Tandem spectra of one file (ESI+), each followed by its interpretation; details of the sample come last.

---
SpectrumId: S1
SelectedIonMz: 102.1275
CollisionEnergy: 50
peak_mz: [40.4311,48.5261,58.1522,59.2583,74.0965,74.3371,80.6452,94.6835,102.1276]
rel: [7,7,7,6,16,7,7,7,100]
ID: Composition C6H16N+; not identified further. A better scan would help confirm this. Elutes at 5.3 min.

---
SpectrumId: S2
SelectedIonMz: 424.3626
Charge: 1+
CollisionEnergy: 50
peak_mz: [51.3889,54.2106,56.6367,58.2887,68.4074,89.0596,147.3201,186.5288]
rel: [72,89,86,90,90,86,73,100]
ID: Best ion formula, uncertain: C22H50NO6+. A better scan would help confirm this. Much of the strong signal is not assigned to this ion. Elutes at 5.3 min.

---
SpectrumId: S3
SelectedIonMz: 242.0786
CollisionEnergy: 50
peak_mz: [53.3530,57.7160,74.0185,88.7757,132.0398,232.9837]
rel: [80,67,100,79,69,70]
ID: Composition C9H17KNO4+; not identified further. Another ion of the same compound would help confirm this. Much of the strong signal is not assigned to this ion. Elutes at 5.3 min.

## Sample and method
Sample origin: Homo sapiens (uninfected)
Mass spectrometer: Thermo Orbitrap Exploris 240
Sample: treatment: vehicle (DMSO); health: uninfected; time: 12 h; material: red blood cells; chromatography: HILIC; Atlantis Premier BEH Z-HILIC (100 x 2.1mm, 1.7um)
Study: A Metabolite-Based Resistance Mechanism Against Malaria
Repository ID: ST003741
